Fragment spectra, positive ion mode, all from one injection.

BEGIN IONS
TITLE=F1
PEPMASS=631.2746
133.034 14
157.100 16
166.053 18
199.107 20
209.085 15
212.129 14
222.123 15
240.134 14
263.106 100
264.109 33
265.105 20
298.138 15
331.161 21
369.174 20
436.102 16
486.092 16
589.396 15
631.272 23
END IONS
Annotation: Likely formula C26H42N6O10S ([M+H]+, ion C26H43N6O10S+). A better scan would help confirm this. Confidence 0.76. Retention time: 140 s.
Chance of each structure for C26H42N6O10S [M+H]+: CS(=O)CCC(NC(=O)C1CCCN1C(=O)C(CCC(=O)O)NC(=O)C(CCCCN)NC(=O)C1CCC(=O)N1)C(=O)O (in silico) (0.17); not listed (0.83)
Peaks: 157.100: C12H13+; 166.053: C5H12NO3S+; 199.107: C9H15N2O3+; 212.129: C11H18NO3+; 222.123: C11H16N3O2+; 240.134: C11H18N3O3+; 436.102: C15H22N3O10S+; 631.272: precursor

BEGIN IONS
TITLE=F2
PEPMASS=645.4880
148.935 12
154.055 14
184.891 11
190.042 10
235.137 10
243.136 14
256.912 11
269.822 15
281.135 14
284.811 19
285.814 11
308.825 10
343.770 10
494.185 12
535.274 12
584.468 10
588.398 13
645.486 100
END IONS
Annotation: Best ion formula, uncertain: C34H70NaO9+. This ion alone may not settle the call. Retention time: 601 s.

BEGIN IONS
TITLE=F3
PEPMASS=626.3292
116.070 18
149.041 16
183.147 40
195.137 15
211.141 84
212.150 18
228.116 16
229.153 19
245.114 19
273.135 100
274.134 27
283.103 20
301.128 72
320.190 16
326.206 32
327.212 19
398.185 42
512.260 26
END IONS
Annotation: Likely formula C31H43N7O7 ([M+H]+, ion C31H44N7O7+). A better scan would help confirm this. Confidence 0.78. Retention time: 293 s.
Peaks: 116.070: C5H10NO2+; 195.137: C12H19O2+; 212.150: C9H18N5O+; 229.153: C11H21N2O3+; 283.103: C11H15N4O5+; 320.190: C12H26N5O5+

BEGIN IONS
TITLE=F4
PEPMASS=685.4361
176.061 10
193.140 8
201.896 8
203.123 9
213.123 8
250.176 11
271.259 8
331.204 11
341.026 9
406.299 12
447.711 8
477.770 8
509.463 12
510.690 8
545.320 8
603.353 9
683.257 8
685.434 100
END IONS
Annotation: Ion formula C42H63NaO4P+; adduct and structure open. This ion alone may not settle the call. Retention time: 531 s.

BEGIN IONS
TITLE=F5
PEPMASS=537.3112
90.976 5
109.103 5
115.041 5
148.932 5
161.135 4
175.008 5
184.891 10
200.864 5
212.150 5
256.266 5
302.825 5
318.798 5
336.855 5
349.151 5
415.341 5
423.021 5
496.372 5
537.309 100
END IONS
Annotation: Best ion formula, uncertain: C31H47NaO4P+. This ion alone may not settle the call. Retention time: 574 s.

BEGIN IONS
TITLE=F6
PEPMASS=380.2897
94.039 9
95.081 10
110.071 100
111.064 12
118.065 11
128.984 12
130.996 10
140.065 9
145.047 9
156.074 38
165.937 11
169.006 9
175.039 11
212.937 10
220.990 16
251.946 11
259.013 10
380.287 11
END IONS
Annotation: Likely formula C21H37N3O3 ([M+H]+, ion C21H38N3O3+). Retention time: 368 s.

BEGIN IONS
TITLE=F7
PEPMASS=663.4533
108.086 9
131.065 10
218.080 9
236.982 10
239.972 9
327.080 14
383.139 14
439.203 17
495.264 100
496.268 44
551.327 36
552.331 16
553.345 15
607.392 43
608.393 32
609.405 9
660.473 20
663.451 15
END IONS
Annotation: Likely formula C42H63O4P ([M+H]+, ion C42H64O4P+). Confidence 0.84. Retention time: 574 s.
Chance of each structure for C42H63O4P [M+H]+: Tris(2,4-di-tert-butylphenyl)phosphate, CC(C)(C)c1ccc(OP(=O)(Oc2ccc(C(C)(C)C)cc2C(C)(C)C)Oc2ccc(C(C)(C)C)cc2C(C)(C)C)c(C(C)(C)C)c1 (0.43); tris(2,6-ditert-butylphenyl) phosphate, CC(C)(C)c1cccc(C(C)(C)C)c1OP(=O)(Oc1c(C(C)(C)C)cccc1C(C)(C)C)Oc1c(C(C)(C)C)cccc1C(C)(C)C (0.10); tris(2,3-ditert-butylphenyl) phosphate, CC(C)(C)c1cccc(OP(=O)(Oc2cccc(C(C)(C)C)c2C(C)(C)C)Oc2cccc(C(C)(C)C)c2C(C)(C)C)c1C(C)(C)C (0.05); tris(2,5-ditert-butylphenyl) phosphate, CC(C)(C)c1ccc(C(C)(C)C)c(OP(=O)(Oc2cc(C(C)(C)C)ccc2C(C)(C)C)Oc2cc(C(C)(C)C)ccc2C(C)(C)C)c1 (0.04); not listed (0.38)
Peaks: 383.139: C22H24O4P+; 439.203: C26H32O4P+; 495.264: C30H40O4P+; 551.327: C34H48O4P+; 553.345: C34H50O4P+; 607.392: C38H56O4P+ loss of C4H8; 609.405: C38H58O4P+ loss of C4H6; 663.451: precursor

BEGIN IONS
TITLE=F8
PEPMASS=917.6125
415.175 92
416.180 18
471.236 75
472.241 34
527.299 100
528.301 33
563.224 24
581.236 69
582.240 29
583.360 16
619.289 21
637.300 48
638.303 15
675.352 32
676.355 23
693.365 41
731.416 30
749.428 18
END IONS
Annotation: [M+H]+ of C56H84O10; best candidate, uncertain: CC(C)(C)c1cc(CCC(=O)OCC(CO)(COC(=O)CCc2cc(C(C)(C)C)c(O)c(C(C)(C)C)c2)COC(=O)CCc2cc(C(C)(C)C)c(O)c(C(C)(C)C)c2)cc(C(C)(C)C)c1O. A better scan would help confirm this. Confidence 0.67. Retention time: 608 s.
Chance of each structure for C56H84O10 [M+H]+: CC(C)(C)c1cc(CCC(=O)OCC(CO)(COC(=O)CCc2cc(C(C)(C)C)c(O)c(C(C)(C)C)c2)COC(=O)CCc2cc(C(C)(C)C)c(O)c(C(C)(C)C)c2)cc(C(C)(C)C)c1O (0.67); not listed (0.33)
Peaks: 415.175: C23H27O7+; 471.236: C27H35O7+; 527.299: C31H43O7+; 563.224: C32H35O9+; 581.236: C32H37O10+; 583.360: C35H51O7+; 619.289: C36H43O9+; 637.300: C36H45O10+; 675.352: C40H51O9+; 693.365: C40H53O10+; 731.416: C44H59O9+; 749.428: C44H61O10+

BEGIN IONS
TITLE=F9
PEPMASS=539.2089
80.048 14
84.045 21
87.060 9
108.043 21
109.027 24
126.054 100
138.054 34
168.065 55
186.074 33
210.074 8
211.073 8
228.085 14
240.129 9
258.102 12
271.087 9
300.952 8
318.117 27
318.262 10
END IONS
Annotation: [M+H]+ of C21H34N2O14; probably (DAG)(NAM)-None, CC(=O)NC1C(OC2C(CO)OC(O)C(NC(C)=O)C2OC(C)C(=O)O)OC(COC(C)=O)C(O)C1O or a near isomer. Class: Organooxygen compounds. Confidence 0.82. Retention time: 84 s.
Chance of each structure for C21H34N2O14 [M+H]+: (DAG)(NAM)-None, CC(=O)NC1C(OC2C(CO)OC(O)C(NC(C)=O)C2OC(C)C(=O)O)OC(COC(C)=O)C(O)C1O (0.07); (NAG)(DAM)-None, CC(=O)NC1C(OC2C(COC(C)=O)OC(O)C(NC(C)=O)C2OC(C)C(=O)O)OC(CO)C(O)C1O (0.04); not listed (0.89)
Peaks: 84.045: C4H6NO+; 108.043: C6H6NO+; 126.054: C6H8NO2+; 138.054: C7H8NO2+; 168.065: C8H10NO3+; 186.074: C8H12NO4+; 210.074: C10H12NO4+; 211.073: C14H11O2+; 228.085: C10H14NO5+; 271.087: C18H11N2O+; 318.117: C13H20NO8+

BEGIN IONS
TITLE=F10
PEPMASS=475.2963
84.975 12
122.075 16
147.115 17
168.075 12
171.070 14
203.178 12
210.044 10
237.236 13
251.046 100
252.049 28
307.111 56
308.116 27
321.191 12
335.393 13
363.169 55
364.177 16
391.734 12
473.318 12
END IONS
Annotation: Best ion formula, uncertain: C28H44O4P+. Class: Organic phosphoric acids and derivatives. Confidence 0.84. Retention time: 507 s.
Chance of each structure for C28H43O4P [M+H]+: CC(C)(C)CC(C)(C)c1ccc(OP(=O)(O)Oc2ccc(C(C)(C)CC(C)(C)C)cc2)cc1 (0.29); bis(4-octylphenyl) hydrogen phosphate, CCCCCCCCc1ccc(OP(=O)(O)Oc2ccc(CCCCCCCC)cc2)cc1 (0.09); bis(4-tert-butylphenyl) 2-ethylhexyl phosphate, CCCCC(CC)COP(=O)(Oc1ccc(C(C)(C)C)cc1)Oc1ccc(C(C)(C)C)cc1 (0.06); bis(2,4-ditert-butylphenyl) hydrogen phosphate, CC(C)(C)c1ccc(OP(=O)(O)Oc2ccc(C(C)(C)C)cc2C(C)(C)C)c(C(C)(C)C)c1 (0.04); not listed (0.52)
Peaks: 203.178: C15H23+; 251.046: C12H12O4P+; 307.111: C16H20O4P+; 363.169: C20H28O4P+

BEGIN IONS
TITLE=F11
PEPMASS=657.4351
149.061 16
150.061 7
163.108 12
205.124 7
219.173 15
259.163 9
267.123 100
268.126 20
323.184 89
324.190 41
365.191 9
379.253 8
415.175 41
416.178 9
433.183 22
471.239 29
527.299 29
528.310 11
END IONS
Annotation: [M+H]+ of C39H60O8; best candidate, uncertain: CC(C)(C)c1cc(CCC(=O)OCC(CO)(CO)COC(=O)CCc2cc(C(C)(C)C)c(O)c(C(C)(C)C)c2)cc(C(C)(C)C)c1O. Confidence 0.62. Retention time: 512 s.
Chance of each structure for C39H60O8 [M+H]+: CC(C)(C)c1cc(CCC(=O)OCC(CO)(CO)COC(=O)CCc2cc(C(C)(C)C)c(O)c(C(C)(C)C)c2)cc(C(C)(C)C)c1O (0.62); CC(C)(C)c1cc(CCC(=O)OCC(C)(COC(=O)CCc2cc(C(C)(C)C)c(O)c(C(C)(C)C)c2)C(O)O)cc(C(C)(C)C)c1O (0.07); not listed (0.31)
Peaks: 219.173: C15H23O+; 267.123: C14H19O5+; 323.184: C18H27O5+; 415.175: C23H27O7+; 433.183: C23H29O8+; 471.239: C27H35O7+; 527.299: C31H43O7+

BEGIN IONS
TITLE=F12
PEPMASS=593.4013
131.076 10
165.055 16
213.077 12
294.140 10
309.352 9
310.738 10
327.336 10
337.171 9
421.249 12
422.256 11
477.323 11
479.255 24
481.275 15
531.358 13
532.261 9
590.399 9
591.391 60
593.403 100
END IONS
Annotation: Best ion formula, uncertain: C32H58NaO8+. A better scan would help confirm this. Retention time: 608 s.

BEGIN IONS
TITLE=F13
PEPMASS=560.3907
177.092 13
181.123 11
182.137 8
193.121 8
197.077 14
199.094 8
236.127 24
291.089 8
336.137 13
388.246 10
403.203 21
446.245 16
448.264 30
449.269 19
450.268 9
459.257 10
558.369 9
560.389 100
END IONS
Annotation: Best ion formula, uncertain: C31H55NNaO6+. A better scan would help confirm this. Retention time: 578 s.

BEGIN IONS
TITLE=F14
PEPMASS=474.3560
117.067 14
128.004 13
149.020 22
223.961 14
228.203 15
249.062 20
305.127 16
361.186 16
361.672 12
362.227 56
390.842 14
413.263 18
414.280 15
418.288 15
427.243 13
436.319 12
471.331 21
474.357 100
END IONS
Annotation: Best ion formula, uncertain: C29H48NO4+. A better scan would help confirm this. Some main peaks are unassigned, so the spectrum may be mixed. Retention time: 588 s.

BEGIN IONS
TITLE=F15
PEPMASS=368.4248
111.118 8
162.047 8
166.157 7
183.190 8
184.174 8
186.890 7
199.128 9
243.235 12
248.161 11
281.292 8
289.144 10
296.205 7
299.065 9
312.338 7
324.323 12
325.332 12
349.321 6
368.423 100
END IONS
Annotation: Best ion formula, uncertain: C25H54N+. A better scan would help confirm this. Retention time: 607 s.

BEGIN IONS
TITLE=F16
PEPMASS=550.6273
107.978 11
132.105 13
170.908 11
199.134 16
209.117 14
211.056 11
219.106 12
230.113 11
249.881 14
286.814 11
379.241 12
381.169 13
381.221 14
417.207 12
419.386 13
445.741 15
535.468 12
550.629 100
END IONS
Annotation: Best ion formula, uncertain: C38H80N+. Some main peaks are unassigned, so the spectrum may be mixed. Retention time: 628 s.

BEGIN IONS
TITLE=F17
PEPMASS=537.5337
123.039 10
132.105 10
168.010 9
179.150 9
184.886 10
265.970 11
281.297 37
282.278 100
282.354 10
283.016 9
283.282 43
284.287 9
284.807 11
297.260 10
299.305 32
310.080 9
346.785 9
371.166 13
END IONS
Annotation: Best ion formula, uncertain: C34H69N2O2+. Retention time: 629 s.

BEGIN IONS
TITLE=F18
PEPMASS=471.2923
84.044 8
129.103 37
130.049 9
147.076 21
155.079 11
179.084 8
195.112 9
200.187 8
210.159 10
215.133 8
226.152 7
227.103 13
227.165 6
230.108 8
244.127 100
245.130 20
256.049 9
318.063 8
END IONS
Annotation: Likely formula C21H38N6O6 ([M+H]+, ion C21H39N6O6+). A better scan would help confirm this. Confidence 0.89. Retention time: 33 s.
Chance of each structure for C21H38N6O6 [M+H]+: CC(C)C(NC(=O)C(N)CCCCN)C(=O)N1CCCC1C(=O)NC(CCC(N)=O)C(=O)O (in silico) (0.14); not listed (0.86)
Peaks: 84.044: C4H6NO+; 129.103: C6H13N2O+; 130.049: C5H8NO3+; 147.076: C5H11N2O3+; 179.084: C14H11+; 195.112: C10H15N2O2+; 200.187: C9H22N5+; 210.159: C11H20N3O+; 227.165: C13H23O3+

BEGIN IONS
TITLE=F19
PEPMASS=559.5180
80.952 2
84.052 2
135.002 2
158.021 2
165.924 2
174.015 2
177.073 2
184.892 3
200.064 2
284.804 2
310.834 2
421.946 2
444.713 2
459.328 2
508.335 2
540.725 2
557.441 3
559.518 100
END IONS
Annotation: Best ion formula, uncertain: C34H68N2NaO2+. This ion alone may not settle the call. Retention time: 635 s.

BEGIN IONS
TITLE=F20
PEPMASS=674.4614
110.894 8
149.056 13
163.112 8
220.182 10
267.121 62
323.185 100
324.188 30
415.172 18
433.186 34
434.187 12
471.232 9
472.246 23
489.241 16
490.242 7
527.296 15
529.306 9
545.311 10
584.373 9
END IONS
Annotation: Likely CC(C)(C)c1cc(CCC(=O)OCC(CO)(CO)COC(=O)CCc2cc(C(C)(C)C)c(O)c(C(C)(C)C)c2)cc(C(C)(C)C)c1O (C39H60O8, [M+NH4]+). Confidence 0.73. Retention time: 513 s.
Chance of each structure for C39H60O8 [M+NH4]+: CC(C)(C)c1cc(CCC(=O)OCC(CO)(CO)COC(=O)CCc2cc(C(C)(C)C)c(O)c(C(C)(C)C)c2)cc(C(C)(C)C)c1O (0.73); not listed (0.27)
Peaks: 163.112: C11H15O+; 267.121: C14H19O5+; 323.185: C18H27O5+; 433.186: C23H29O8+; 545.311: C31H45O8+

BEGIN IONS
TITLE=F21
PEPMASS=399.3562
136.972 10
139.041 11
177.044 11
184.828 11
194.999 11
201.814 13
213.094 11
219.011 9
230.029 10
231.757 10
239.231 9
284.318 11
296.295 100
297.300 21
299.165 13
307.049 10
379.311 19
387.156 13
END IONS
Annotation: Best ion formula, uncertain: C23H47N2O3+. Retention time: 403 s.

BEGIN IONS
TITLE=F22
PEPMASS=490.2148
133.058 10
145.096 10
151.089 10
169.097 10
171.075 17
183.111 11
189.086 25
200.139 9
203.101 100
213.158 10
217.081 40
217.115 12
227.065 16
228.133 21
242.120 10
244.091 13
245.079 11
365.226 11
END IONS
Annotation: Fragments with one fitting formula: 145.096 C6H13N2O2+. Retention time: 43 s.

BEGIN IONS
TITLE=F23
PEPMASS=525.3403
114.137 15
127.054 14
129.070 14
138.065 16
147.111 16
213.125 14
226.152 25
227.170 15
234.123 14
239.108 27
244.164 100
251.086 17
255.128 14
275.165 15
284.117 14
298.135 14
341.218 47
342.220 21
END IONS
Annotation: Fragments with one fitting formula: 129.070 C10H9+, 127.054 C10H7+. Retention time: 102 s.

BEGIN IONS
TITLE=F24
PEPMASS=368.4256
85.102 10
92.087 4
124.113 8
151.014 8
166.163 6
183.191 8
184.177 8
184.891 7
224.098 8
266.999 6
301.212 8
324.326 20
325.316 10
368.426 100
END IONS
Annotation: Best ion formula, uncertain: C25H54N+. A better scan would help confirm this. Retention time: 574 s.

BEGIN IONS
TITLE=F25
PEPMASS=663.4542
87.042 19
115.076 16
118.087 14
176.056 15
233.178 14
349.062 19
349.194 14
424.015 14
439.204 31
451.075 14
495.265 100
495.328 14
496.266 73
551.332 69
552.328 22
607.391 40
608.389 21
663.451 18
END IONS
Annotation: Tentatively Tris(2,4-di-tert-butylphenyl)phosphate, CC(C)(C)c1ccc(OP(=O)(Oc2ccc(C(C)(C)C)cc2C(C)(C)C)Oc2ccc(C(C)(C)C)cc2C(C)(C)C)c(C(C)(C)C)c1 or a related isomer (C42H63O4P, [M+H]+). Some main peaks are unassigned, so the spectrum may be mixed. Retention time: 544 s.

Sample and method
Source: Staphylococcus aureus
Instrument: maXis
Preparation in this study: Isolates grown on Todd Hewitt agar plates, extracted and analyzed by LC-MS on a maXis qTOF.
Study design: Clinical bacterial isolates from cystic fibrosis patients were grown on Todd Hewitt agar and profiled by LC-MS. Runs include isolates of several species plus blanks and mixed controls.
Medium: Todd Hewitt agar
Material: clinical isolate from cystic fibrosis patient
Project: CF Strains Todd Hewitt Agar
MassIVE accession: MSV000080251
